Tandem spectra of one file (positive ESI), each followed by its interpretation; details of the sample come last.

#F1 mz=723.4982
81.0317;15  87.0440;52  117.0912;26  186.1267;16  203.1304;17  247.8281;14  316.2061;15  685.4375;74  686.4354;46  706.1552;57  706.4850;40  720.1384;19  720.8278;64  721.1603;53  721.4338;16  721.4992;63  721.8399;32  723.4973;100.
Fragments with one fitting formula: 117.0912 C6H13O2+, 87.0440 C4H7O2+. No formula scored well. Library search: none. It comes off at 640 s.

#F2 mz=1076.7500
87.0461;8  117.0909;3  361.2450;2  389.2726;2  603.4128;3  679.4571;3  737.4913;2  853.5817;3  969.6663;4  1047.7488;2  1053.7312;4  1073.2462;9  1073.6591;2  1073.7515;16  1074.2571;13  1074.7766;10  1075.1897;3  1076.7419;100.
Fragments with one fitting formula: 117.0909 C6H13O2+. No formula scored well. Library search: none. It comes off at 644 s.

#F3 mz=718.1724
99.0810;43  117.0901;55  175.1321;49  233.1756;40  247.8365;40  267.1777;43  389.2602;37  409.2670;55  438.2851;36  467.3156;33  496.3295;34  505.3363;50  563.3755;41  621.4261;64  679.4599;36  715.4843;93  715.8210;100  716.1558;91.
Fragments with one fitting formula: 99.0810 C6H11O+. No formula scored well. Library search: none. It comes off at 646 s.

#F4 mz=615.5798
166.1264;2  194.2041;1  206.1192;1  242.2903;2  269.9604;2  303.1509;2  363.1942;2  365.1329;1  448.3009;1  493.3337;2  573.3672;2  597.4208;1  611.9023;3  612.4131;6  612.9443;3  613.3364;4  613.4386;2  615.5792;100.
Best ion formula, uncertain: C38H76N2NaO2+. Another ion of the same compound would help confirm this. It comes off at 648 s.

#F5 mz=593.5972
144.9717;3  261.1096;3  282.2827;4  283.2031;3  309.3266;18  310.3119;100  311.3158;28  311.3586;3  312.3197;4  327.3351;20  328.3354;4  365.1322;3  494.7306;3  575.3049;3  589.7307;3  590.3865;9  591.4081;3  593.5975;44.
[M+H]+ of C38H76N2O2; a weak lead is CCCCCCCCCCCCCCCCCC(=O)NCCNC(=O)CCCCCCCCCCCCCCCCC or something close to it. This scan alone may not settle the call. It comes off at 652 s.
Possible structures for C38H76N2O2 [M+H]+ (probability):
- 62% CCCCCCCCCCCCCCCCCC(=O)NCCNC(=O)CCCCCCCCCCCCCCCCC
- 7% CC(C)CCCCCCCCCCCCCCC(=O)NCCNC(=O)CCCCCCCCCCCCCCC(C)C
- 31% other

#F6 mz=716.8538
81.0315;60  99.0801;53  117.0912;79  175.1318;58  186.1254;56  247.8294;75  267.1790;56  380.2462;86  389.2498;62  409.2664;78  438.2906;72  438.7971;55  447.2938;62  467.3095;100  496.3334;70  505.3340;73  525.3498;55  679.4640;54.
Fragments with one fitting formula: 117.0912 C6H13O2+. No formula scored well. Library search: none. It comes off at 654 s.

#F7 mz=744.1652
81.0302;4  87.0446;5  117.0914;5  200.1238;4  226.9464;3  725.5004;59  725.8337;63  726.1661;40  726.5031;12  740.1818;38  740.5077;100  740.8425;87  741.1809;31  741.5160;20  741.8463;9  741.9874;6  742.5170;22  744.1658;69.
Fragments with one fitting formula: 117.0914 C6H13O2+, 87.0446 C4H7O2+. No formula scored well. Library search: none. It comes off at 655 s.

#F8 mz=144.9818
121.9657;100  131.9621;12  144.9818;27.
Reads as inorganic or metal-containing ion. It comes off at 661 s.

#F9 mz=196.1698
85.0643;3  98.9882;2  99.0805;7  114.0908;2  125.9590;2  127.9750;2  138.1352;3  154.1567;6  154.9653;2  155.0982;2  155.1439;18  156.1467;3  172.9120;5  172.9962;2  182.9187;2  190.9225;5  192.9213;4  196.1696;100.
Ion formula C12H22NO+; adduct and structure open. This scan alone may not settle the call. It comes off at 663 s.

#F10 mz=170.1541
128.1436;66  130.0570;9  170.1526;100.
Losses from the precursor: C2H2O to 128.1436. C10H20NO+; most likely C10H19NO as [M+H]+. No structure assigned. It comes off at 663 s.

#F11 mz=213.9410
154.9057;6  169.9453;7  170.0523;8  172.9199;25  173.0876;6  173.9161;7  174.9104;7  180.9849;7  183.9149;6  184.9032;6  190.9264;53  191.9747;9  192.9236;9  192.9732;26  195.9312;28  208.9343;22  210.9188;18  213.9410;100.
Reads as inorganic or metal-containing ion. It comes off at 664 s.

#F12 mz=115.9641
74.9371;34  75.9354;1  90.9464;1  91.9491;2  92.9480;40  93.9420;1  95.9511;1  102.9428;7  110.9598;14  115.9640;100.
Reads as inorganic or metal-containing ion. It comes off at 665 s.

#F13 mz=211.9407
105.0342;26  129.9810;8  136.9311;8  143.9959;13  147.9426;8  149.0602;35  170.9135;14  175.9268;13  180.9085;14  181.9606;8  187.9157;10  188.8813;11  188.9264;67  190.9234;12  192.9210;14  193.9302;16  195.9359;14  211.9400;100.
Reads as inorganic or metal-containing ion. It comes off at 666 s.

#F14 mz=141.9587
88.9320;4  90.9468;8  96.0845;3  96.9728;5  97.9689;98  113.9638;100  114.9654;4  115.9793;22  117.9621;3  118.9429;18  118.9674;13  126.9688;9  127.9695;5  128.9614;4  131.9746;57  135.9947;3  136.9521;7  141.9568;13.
Reads as inorganic or metal-containing ion. It comes off at 667 s.

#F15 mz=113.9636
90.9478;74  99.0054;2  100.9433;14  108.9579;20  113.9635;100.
Reads as inorganic or metal-containing ion. It comes off at 668 s.

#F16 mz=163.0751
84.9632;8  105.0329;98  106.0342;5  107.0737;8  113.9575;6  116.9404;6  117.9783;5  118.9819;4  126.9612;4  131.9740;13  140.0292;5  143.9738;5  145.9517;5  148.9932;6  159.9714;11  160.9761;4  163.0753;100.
C10H11O2+; most likely C10H10O2 as [M+H]+. No structure assigned. This scan alone may not settle the call. It comes off at 674 s.
Possible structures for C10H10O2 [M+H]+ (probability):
- 23% Benzoylacetone, CC(=O)CC(=O)c1ccccc1
- 9% Allyl benzoate, C=CCOC(=O)c1ccccc1
- 5% 1-(7-methoxycyclohepta-1,3,4,6-tetraen-1-yl)ethanone, COC1=CC=C=CC=C1C(C)=O
- 63% other

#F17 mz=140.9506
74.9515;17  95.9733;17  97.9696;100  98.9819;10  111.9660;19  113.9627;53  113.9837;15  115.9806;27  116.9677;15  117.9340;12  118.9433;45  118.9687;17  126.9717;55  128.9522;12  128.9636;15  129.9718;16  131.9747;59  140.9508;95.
Reads as inorganic or metal-containing ion. It comes off at 675 s.

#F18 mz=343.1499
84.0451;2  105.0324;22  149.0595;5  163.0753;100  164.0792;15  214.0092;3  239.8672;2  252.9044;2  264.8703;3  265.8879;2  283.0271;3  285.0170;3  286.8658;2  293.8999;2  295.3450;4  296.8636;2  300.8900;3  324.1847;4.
Ranked ion formulas (unconfirmed): C15H23N2O7+ (38% of fragment height). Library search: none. It comes off at 676 s.

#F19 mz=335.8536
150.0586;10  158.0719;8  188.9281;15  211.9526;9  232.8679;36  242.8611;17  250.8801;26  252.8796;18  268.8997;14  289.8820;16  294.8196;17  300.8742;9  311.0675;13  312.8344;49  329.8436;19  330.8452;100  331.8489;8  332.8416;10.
Reads as inorganic or metal-containing ion. It comes off at 676 s.

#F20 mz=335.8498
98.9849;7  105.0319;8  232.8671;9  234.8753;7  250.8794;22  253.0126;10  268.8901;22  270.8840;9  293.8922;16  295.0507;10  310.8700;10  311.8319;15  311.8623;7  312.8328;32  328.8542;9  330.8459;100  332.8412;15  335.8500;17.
Reads as inorganic or metal-containing ion. It comes off at 677 s.

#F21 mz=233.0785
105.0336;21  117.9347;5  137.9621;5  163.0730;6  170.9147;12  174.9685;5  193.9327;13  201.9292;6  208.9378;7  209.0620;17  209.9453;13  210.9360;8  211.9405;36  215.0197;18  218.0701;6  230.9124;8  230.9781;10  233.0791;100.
Ion formula C11H14NaO4+; adduct and structure open. Another ion of the same compound would help confirm this. It comes off at 678 s.

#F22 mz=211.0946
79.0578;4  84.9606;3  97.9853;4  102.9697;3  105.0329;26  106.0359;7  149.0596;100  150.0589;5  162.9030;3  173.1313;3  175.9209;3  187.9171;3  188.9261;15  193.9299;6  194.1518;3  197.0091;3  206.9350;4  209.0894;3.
Best ion formula, uncertain: C9H16NaO4+. The call may need more than this one scan. It comes off at 680 s.

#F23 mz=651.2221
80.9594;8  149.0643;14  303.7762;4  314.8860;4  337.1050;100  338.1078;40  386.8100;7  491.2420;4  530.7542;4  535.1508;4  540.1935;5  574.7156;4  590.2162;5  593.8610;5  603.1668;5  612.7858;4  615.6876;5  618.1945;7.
Best ion formula, uncertain: C36H36NaO10+. This scan alone may not settle the call. It comes off at 685 s.

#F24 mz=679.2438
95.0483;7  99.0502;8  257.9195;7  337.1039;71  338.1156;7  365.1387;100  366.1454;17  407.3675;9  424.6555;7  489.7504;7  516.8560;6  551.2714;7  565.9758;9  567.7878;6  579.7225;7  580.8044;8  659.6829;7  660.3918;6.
Best ion formula, uncertain: C35H35N8O5S+. It comes off at 688 s.
Possible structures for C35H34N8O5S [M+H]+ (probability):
- 22% [C-]#[N+]C(=Cc1cc2c(s1)-c1ccc(N(C)CCOC(=O)NCc3ccc(COc4nc(N)nc5nc[nH]c45)cc3)cc1C2(C)C)C(=O)OC
- 11% COC(=O)C(C#N)=Cc1cc2c(s1)-c1ccc(N(C)CCOC(=O)NCc3ccc(COc4nc(N)nc5nc[nH]c45)cc3)cc1C2(C)C
- 67% other

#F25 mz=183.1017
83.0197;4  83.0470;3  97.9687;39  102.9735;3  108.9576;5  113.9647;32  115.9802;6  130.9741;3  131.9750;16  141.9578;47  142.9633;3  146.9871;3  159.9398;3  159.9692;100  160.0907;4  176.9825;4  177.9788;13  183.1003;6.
Reads as inorganic or metal-containing ion. It comes off at 691 s.

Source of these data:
Source: Homo sapiens
MS platform: maXis
Material: feces
Title: Danone fermentation study
Keywords: fecal, fermentation, fermented foods
